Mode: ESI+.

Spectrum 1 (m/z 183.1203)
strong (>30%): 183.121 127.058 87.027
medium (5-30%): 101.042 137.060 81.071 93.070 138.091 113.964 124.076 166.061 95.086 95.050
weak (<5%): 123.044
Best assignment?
Mass differences fit C4H8 to 127.058. Main product ions: 127.058 C7H11S+, 101.042 C5H9S+, 87.027 C4H7S+, 81.071 C6H9+. Ion formula probably C11H19S+. Elutes at 2.6 min.

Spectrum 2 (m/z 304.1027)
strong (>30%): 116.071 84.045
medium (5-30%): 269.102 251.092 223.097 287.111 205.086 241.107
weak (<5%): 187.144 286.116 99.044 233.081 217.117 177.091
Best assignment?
Low-mass fragments fit 116.071 C5H10NO2+, 84.045 C4H6NO+. Possible markers: 84.045 (glutamate or glutamine fragment). Formula candidates: C12H18NO8+ (score 0.68, explains 48%). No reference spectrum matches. Elutes at 2.7 min.

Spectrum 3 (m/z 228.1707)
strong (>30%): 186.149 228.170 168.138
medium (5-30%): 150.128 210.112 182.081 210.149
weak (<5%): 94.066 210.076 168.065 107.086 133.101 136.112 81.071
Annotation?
Fragments: 186.149 C10H20NO2+, 168.138 C10H18NO+, 150.128 C10H16N+, 133.101 C10H13+, 107.086 C8H11+, 94.066 C6H8N+. Ion formula probably C11H22N3O2+. Elutes at 2.7 min.

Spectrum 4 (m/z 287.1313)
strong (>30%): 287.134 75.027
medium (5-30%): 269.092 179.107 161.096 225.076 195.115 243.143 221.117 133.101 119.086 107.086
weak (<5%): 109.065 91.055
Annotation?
Mass differences fit CO2 to 243.143. Assigned ions: 243.143 C13H23O2S+, 221.117 C13H17O3+, 179.107 C11H15O2+, 161.096 C11H13O+, 133.101 C10H13+, 75.027 C3H7S+. Ion formula probably C14H23O4S+. Elutes at 2.8 min.

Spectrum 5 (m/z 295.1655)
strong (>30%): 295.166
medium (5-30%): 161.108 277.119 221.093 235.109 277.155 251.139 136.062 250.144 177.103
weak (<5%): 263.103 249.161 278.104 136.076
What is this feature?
Mass differences fit H2O to 277.155, CH3NO to 250.144, CH2O2 to 249.161. Fragments: 277.155 C15H21N2O3+, 235.109 C12H15N2O3+, 221.093 C11H13N2O3+, 161.108 C10H13N2+. Likely formula C15H22N2O4 ([M+H]+, ion C15H23N2O4+). Elutes at 3.1 min.

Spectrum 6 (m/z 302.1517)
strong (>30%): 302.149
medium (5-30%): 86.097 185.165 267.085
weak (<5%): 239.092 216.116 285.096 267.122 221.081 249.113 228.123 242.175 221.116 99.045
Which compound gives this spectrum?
Likely calcium adduct ion: CaC12H26N2O4+. Elutes at 3.1 min.

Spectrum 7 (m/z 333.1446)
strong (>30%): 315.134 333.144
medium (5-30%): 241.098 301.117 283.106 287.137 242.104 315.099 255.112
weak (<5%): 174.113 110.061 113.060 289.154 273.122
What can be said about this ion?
Assigned ions: 241.098 C14H13N2O2+, 174.113 C8H16NO3+. Likely formula C17H20N2O5 ([M+H]+, ion C17H21N2O5+). Elutes at 3.2 min.

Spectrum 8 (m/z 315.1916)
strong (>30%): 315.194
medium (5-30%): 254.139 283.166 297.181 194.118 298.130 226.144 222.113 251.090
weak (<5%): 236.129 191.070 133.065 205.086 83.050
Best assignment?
Mass differences fit CH4O to 283.166. Low-mass fragments fit 83.050 C5H7O+. No formula scored well. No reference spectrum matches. Elutes at 3.3 min.

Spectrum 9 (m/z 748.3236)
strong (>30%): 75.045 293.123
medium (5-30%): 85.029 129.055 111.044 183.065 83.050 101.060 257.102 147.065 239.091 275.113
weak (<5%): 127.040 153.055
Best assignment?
Main product ions: 293.123 C12H21O8+, 75.045 C3H7O2+. Ion formula probably C30H54NO20+. Elutes at 3.5 min.

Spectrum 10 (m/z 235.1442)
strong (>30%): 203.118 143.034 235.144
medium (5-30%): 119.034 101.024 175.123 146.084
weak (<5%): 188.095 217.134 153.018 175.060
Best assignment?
Mass differences fit CH4O to 203.118. Peaks explained: 203.118 C12H15N2O+, 175.123 C11H15N2+. Ion formula probably C13H19N2O2+. Elutes at 3.6 min.

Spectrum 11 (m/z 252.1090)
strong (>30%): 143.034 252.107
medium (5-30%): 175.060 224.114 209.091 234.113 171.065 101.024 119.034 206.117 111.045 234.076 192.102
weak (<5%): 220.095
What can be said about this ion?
Low-mass fragments fit 119.034 C4H7O4+, 101.024 C4H5O3+. No formula scored well. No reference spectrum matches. Elutes at 3.7 min.

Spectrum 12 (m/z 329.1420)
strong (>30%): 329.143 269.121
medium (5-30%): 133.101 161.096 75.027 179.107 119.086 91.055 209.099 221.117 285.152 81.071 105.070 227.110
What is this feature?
Mass differences fit CO2 to 285.152, C2H4O2 to 269.121. Formula candidates: C16H25O5S+ (score 0.84, explains 96%). The first would be C16H24O5S as [M+H]+. Assuming C16H25O5S+: peaks explained: 269.121 C14H21O3S+, 179.107 C11H15O2+, 161.096 C11H13O+, 133.101 C10H13+, 119.086 C9H11+, 75.027 C3H7S+. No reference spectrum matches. Elutes at 3.7 min.

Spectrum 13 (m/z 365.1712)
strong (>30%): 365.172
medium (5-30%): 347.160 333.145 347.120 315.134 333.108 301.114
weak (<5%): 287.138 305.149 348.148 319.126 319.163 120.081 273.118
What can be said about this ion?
Likely formula C18H21NO6 ([M+NH4]+, ion C18H25N2O6+). This scan alone may not settle the call. Elutes at 3.8 min.

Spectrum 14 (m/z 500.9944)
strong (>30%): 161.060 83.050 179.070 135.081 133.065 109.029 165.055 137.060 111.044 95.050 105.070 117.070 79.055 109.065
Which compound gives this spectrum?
Low-mass fragments fit 135.081 C9H11O+, 111.044 C6H7O2+, 109.029 C6H5O2+, 95.050 C6H7O+, 83.050 C5H7O+. No formula scored well. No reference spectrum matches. Elutes at 4.0 min.

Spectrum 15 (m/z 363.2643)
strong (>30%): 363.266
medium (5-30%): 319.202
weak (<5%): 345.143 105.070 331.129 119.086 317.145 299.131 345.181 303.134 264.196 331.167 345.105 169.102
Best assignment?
Low-mass fragments fit 119.086 C9H11+, 105.070 C8H9+. No formula scored well. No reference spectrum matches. Elutes at 4.2 min.

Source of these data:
Source given for the study: environmental samples
MS platform: Q Exactive
Preparation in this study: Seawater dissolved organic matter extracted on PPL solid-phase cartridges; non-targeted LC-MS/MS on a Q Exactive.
Extract: PPL solid-phase extraction
Material: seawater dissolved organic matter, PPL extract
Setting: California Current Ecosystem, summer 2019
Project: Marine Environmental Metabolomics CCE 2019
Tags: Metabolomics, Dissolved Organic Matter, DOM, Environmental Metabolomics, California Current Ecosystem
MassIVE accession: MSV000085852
